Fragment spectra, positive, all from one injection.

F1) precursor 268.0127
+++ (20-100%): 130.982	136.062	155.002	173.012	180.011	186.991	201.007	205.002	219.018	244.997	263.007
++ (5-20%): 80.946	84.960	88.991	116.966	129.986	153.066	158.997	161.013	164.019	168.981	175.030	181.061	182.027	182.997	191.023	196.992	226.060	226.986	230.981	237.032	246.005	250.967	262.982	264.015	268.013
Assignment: No confident match or formula. RT = 39 s

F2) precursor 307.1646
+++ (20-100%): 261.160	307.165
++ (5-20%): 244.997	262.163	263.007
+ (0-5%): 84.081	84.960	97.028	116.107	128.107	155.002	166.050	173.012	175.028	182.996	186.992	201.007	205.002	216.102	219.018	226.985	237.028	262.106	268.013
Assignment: Probably not a sample metabolite as such: calcium adduct ion, CaC10H27N4O4+. RT = 42 s

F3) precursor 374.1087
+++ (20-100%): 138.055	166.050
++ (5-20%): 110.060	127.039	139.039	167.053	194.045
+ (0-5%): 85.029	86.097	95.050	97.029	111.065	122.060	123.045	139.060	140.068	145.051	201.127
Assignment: Likely DIMBOA + O-Hex, COc1ccc2c(c1)OC(OC1OC(CO)C(O)C(O)C1O)C(=O)N2O or a close isomer (C15H19NO10, [M+H]+). RT = 37 s.
Peak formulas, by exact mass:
- m/z 110.060 C6H8NO+
- m/z 122.060 C7H8NO+
- m/z 127.039 C6H7O3+
- m/z 138.055 C7H8NO2+
- m/z 139.039 C7H7O3+
- m/z 166.050 C8H8NO3+
- m/z 194.045 C9H8NO4+
Chance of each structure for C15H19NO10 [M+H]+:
- DIMBOA + O-Hex, COc1ccc2c(c1)OC(OC1OC(CO)C(O)C(O)C1O)C(=O)N2O: 72%
- COc1ccc2c(c1)ON(O)C(=O)C2OC1OC(CO)C(O)C(O)C1O: 7%
- other: 21%

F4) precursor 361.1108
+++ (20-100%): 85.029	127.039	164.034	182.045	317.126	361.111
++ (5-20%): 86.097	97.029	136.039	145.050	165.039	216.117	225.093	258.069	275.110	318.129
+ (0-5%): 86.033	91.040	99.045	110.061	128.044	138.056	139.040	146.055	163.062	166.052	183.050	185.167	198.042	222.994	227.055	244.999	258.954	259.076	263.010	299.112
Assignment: Mass differences fit C3H2O3 to 275.110. Fragments with one fitting formula: 145.050 C6H9O4+, 127.039 C6H7O3+, 97.029 C5H5O2+, 86.097 C5H12N+, 85.029 C4H5O2+. RT = 40 s

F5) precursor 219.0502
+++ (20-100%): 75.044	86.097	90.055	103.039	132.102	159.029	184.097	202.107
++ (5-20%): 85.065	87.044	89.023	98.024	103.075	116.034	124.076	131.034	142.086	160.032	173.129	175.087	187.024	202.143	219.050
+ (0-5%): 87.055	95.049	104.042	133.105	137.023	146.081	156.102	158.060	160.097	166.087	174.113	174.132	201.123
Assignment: Mass differences fit C2H4O2 to 159.029. Fragments with one fitting formula: 116.034 C4H6NO3+, 103.039 C4H7O3+, 98.024 C4H4NO2+, 89.023 C3H5O3+, 87.044 C4H7O2+, 85.065 C5H9O+, 75.044 C3H7O2+. RT = 36 s

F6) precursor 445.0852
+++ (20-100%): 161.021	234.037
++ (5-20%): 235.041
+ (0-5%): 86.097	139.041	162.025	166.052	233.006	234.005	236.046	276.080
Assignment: Best ion formula, uncertain: C18H18N2NaO10+. RT = 39 s.
Peak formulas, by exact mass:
- m/z 161.021 C7H6NaO3+
- m/z 234.037 C9H9NNaO5+

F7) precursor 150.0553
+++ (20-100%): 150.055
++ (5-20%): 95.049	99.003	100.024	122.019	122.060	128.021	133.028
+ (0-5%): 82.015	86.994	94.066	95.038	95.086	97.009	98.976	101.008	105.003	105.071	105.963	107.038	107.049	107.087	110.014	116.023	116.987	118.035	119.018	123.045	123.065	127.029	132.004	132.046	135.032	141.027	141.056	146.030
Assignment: Ion C8H8NO2+, likely [M+H]+ of C8H7NO2; structure open. RT = 37 s

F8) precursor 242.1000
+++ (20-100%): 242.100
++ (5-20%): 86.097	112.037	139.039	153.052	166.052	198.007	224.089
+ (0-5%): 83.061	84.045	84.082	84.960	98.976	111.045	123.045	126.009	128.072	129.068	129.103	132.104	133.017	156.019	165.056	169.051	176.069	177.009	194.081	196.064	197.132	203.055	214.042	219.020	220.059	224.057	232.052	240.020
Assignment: [M+Na]+ of C9H17NO5; best candidate, uncertain: pantothenic acid, CC(C)(CO)C(O)C(=O)NCCC(=O)O. RT = 36 s

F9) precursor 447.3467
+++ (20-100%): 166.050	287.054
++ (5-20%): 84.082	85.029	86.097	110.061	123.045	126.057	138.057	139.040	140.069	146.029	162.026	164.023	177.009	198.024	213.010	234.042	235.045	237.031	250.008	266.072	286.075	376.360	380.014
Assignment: Fragments with one fitting formula: 86.097 C5H12N+, 85.029 C4H5O2+. RT = 37 s

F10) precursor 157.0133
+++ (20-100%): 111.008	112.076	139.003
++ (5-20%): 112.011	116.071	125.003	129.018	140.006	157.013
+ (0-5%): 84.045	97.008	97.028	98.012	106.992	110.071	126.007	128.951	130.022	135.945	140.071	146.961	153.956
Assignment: The ion is C6H5O5+. This scan alone may not settle the call. RT = 41 s.
Peak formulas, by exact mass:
- m/z 111.008 C5H3O3+ (CH2O2 lost)
- m/z 129.018 C5H5O4+ (CO lost)
- m/z 157.013 C6H5O5+ precursor
Chance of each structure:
- Citric acid, O=C(O)CC(O)(CC(=O)O)C(=O)O as [M+H-2H2O]+: 30%
- 2-(2,5-dioxofuran-3-yl)acetic acid, O=C(O)CC1=CC(=O)OC1=O as [M+H]+: 15%
- 2,6-dioxo-3H-pyran-5-carboxylic acid, O=C1CC=C(C(=O)O)C(=O)O1 as [M+H]+: 8%
- O=C1C=C(C(=O)O)CC(=O)O1 as [M+H]+: 7%
- 2-(3-hydroxy-5-oxofuran-2-ylidene)acetic acid, O=C(O)C=C1OC(=O)C=C1O as [M+H]+: 3%
- other: 37%

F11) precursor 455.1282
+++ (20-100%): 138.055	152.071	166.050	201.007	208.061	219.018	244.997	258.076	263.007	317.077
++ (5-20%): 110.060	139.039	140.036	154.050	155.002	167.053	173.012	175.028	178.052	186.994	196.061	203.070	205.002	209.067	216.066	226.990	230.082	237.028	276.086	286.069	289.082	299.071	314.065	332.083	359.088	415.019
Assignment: Probably not a sample metabolite as such: calcium adduct ion, CaC13H27N4O11+. RT = 41 s

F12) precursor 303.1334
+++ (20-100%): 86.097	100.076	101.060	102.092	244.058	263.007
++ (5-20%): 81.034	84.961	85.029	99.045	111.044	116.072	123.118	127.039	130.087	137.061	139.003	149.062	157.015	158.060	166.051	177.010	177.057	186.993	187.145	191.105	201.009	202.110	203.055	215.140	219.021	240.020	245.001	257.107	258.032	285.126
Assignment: Fragments with one fitting formula: 130.087 C6H12NO2+, 127.039 C6H7O3+, 123.118 C9H15+, 111.044 C6H7O2+, 102.092 C5H12NO+, 101.060 C5H9O2+, 100.076 C5H10NO+, 99.045 C5H7O2+, 86.097 C5H12N+. Commonly read as 86.097 (leucine or isoleucine immonium), though other structures fit. RT = 38 s

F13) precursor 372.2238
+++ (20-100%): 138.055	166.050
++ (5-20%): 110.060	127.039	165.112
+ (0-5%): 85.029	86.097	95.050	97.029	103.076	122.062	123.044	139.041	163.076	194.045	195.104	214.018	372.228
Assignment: Best ion formula, uncertain: C16H30N5O5+. This ion alone may not settle the call. RT = 41 s.
Peak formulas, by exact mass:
- m/z 110.060 C6H8NO+
- m/z 127.039 C6H7O3+
- m/z 138.055 C7H8NO2+
- m/z 165.112 C7H17O4+
- m/z 166.050 C8H8NO3+
- m/z 194.045 C9H8NO4+
- m/z 372.228 C16H30N5O5+ precursor

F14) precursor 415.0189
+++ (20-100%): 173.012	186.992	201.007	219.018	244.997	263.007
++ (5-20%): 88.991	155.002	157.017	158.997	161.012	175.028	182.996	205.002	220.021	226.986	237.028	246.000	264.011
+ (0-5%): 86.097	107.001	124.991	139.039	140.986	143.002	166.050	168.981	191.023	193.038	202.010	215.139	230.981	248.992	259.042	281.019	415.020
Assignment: Likely metal adduct ion. RT = 40 s

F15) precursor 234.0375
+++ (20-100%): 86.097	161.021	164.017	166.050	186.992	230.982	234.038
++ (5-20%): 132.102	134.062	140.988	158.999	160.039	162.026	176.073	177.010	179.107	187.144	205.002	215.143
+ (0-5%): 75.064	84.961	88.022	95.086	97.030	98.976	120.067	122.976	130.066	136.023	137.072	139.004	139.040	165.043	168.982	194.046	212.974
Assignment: The ion is C9H9NNaO5+. This ion alone may not settle the call. Much of the strong signal is not assigned to this ion. RT = 38 s

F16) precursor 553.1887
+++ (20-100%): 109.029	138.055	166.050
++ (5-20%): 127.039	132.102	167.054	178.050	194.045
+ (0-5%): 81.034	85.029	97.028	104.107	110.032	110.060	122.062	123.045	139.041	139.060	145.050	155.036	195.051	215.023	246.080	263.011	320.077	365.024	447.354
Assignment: Best ion formula, uncertain: C21H33N2O15+. RT = 38 s.
Peak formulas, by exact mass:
- m/z 97.028 C5H5O2+
- m/z 109.029 C6H5O2+
- m/z 127.039 C6H7O3+
- m/z 132.102 C6H14NO2+
- m/z 138.055 C7H8NO2+
- m/z 166.050 C8H8NO3+
- m/z 178.050 C9H8NO3+
- m/z 194.045 C9H8NO4+

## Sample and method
Organism: Zea mays
Mass spectrometer: Q-Exactive
Preparation in this study: Plant tissue dissected and extracted with methanol; untargeted LC-MS/MS on a Q-Exactive.
Sample metadata: material: corn plant tissue; extract: methanol; treatment: untreated control
Title: Corn-Bacillus Interaction V
Keywords: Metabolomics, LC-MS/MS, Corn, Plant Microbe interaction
